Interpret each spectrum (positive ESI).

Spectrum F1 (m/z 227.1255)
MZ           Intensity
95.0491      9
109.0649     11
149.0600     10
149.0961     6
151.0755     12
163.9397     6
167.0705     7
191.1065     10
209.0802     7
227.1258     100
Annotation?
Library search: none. No formula scored well. RT 71 s.

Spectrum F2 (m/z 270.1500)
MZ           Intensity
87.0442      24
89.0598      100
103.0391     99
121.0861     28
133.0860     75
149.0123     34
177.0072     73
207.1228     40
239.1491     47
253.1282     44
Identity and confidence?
Ion formula probably C17H20NO2+. The call may need more than this one scan. Some main peaks are unassigned, so the spectrum may be mixed. RT 72 s.

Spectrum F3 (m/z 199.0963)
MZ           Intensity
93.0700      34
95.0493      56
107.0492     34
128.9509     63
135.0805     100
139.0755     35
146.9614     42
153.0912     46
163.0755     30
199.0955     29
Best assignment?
C10H15O4+; most likely C10H14O4 as [M+H]+. No structure assigned. A better scan would help confirm this. Estimated probability 0.89. RT 73 s.
Assigned peaks: 93.0700 C7H9+ | 95.0493 C6H7O+ | 107.0492 C7H7O+ (C3H8O3 lost) | 135.0805 C9H11O+ (CH2O2 + H2O lost) | 139.0755 C8H11O2+ (C2H4O2 lost) | 153.0912 C9H13O2+ (CH2O2 lost) | 163.0755 C10H11O2+ (2 H2O lost) | 199.0955 precursor
Structure candidates for C10H14O4 [M+H]+, most likely first: 32% 1-(2-methyl-5-oxooxolan-2-yl)pentane-1,4-dione, CC(=O)CCC(=O)C1(C)CCC(=O)O1 | 5% 2-(3-carboxy-2-hydroxypropyl)-3-methyl-2-cyclopentenone, CC1=C(CC(O)CC(=O)O)C(=O)CC1 | 4% Stagonolide d, CC1OC(=O)CCC(O)C=CC2OC12 | 59% other

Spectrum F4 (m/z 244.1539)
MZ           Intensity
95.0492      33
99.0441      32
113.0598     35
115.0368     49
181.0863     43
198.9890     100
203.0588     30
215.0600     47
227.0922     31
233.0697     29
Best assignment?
Ion formula probably C12H22NO4+. Estimated probability 0.63. RT 74 s.
Assigned peaks: 95.0492 C6H7O+ | 99.0441 C5H7O2+ | 113.0598 C6H9O2+ | 181.0863 C10H13O3+ (C2H9NO lost)

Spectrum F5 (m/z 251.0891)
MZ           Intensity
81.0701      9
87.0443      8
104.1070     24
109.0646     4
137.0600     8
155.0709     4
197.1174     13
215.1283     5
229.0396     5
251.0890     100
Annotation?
C11H16NaO5+; most likely C11H16O5 as [M+Na]+. No structure assigned. A better scan would help confirm this. Estimated probability 0.73. RT 75 s.
Assigned peaks: 81.0701 C6H9+ | 87.0443 C4H7O2+ | 109.0646 C7H9O+ | 137.0600 C8H9O2+ | 155.0709 C8H11O3+ (C3H5NaO2 lost) | 251.0890 precursor

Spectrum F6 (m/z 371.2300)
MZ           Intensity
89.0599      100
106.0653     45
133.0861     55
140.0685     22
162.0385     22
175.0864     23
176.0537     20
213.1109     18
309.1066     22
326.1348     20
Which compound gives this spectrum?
Ion formula C16H35O9+; adduct and structure open. A better scan would help confirm this. RT 75 s.

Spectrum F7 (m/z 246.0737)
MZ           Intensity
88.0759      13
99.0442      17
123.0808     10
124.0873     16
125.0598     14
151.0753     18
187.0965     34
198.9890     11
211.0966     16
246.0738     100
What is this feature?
Ion formula probably C11H13NNaO4+. A better scan would help confirm this. Estimated probability 0.84. RT 75 s.
Assigned peaks: 88.0759 C4H10NO+ | 99.0442 C5H7O2+ | 123.0808 C8H11O+ | 125.0598 C7H9O2+ | 151.0753 C9H11O2+ (C2H2NNaO2 lost) | 246.0738 precursor

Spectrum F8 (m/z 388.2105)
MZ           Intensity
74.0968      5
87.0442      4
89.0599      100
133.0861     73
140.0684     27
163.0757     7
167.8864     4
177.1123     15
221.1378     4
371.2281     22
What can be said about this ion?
Ion formula probably C22H30NO5+. Estimated probability 0.64. RT 76 s.
Assigned peaks: 74.0968 C4H12N+ | 163.0757 C10H11O2+

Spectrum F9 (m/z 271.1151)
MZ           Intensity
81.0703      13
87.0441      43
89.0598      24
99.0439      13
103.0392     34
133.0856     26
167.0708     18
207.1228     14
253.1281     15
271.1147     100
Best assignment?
Ion formula probably C11H20NaO6+. This ion alone may not settle the call. Estimated probability 0.85. RT 77 s.
Assigned peaks: 81.0703 C6H9+ | 87.0441 C4H7O2+ | 89.0598 C4H9O2+ | 99.0439 C5H7O2+ | 103.0392 C4H7O3+ | 133.0856 C6H13O3+ | 167.0708 C9H11O3+ | 207.1228 C9H19O5+ (C2HNaO lost) | 271.1147 precursor

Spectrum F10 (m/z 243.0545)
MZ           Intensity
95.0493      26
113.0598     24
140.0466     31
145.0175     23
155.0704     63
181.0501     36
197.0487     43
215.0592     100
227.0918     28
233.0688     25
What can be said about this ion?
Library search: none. Tentative formulas, best first: C8H11N4O3S+ 0.65. Top candidate: [M+H]+ of C8H10N4O3S. If C8H11N4O3S+: assigned ions: 215.0592 C7H11N4O2S+, 197.0487 C7H9N4OS+, 113.0598 C6H9O2+, 95.0493 C6H7O+. Losses from the precursor: CO to 215.0592, CH2O2 to 197.0487. RT 77 s.

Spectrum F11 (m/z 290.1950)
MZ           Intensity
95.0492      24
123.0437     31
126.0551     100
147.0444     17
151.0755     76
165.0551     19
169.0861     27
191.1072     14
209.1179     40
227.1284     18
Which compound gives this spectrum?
Ion formula probably C14H28NO5+. A better scan would help confirm this. Estimated probability 0.66. RT 78 s.
Assigned peaks: 95.0492 C6H7O+ | 123.0437 C7H7O2+ | 126.0551 C6H8NO2+ | 147.0444 C9H7O2+ | 151.0755 C9H11O2+ | 191.1072 C12H15O2+ (C2H13NO3 lost) | 209.1179 C12H17O3+ (C2H11NO2 lost) | 227.1284 C12H19O4+ (C2H9NO lost)

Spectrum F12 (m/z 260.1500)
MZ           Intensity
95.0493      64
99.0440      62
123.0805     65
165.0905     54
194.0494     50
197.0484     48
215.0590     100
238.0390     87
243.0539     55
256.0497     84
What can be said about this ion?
Ion formula probably C12H22NO5+. A better scan would help confirm this. Estimated probability 0.81. RT 78 s.
Assigned peaks: 95.0493 C6H7O+ | 99.0440 C5H7O2+ | 123.0805 C8H11O+ | 165.0905 C10H13O2+ (C2H9NO3 lost)

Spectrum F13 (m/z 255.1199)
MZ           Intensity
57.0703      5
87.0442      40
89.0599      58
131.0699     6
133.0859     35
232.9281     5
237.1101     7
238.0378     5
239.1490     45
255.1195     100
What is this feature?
C11H20NaO5+; most likely C11H20O5 as [M+Na]+. No structure assigned. A better scan would help confirm this. Estimated probability 0.75. RT 78 s.
Assigned peaks: 57.0703 C4H9+ | 87.0442 C4H7O2+ | 89.0599 C4H9O2+ | 131.0699 C6H11O3+ | 133.0859 C6H13O3+ | 237.1101 C11H18NaO4+ (H2O lost) | 255.1195 precursor

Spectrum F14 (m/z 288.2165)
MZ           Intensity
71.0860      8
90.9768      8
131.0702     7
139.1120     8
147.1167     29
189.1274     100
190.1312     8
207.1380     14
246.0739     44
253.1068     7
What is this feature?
Ion formula probably C15H30NO4+. A better scan would help confirm this. Estimated probability 0.70. RT 79 s.
Assigned peaks: 71.0860 C5H11+ | 131.0702 C6H11O3+ | 139.1120 C9H15O+ | 147.1167 C11H15+ | 189.1274 C13H17O+ (C2H13NO3 lost) | 207.1380 C13H19O2+ (C2H11NO2 lost)

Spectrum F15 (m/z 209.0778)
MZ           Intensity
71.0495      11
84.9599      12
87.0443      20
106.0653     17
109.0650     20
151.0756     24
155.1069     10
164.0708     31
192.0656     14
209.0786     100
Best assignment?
Ion formula probably C9H14NaO4+. This ion alone may not settle the call. RT 79 s.

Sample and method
Species: Homo sapiens
Acquired on: Q Exactive
Material: feces
Method: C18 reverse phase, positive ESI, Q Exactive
Time: day 5
Extract: ethanol-water (9:1)
Repository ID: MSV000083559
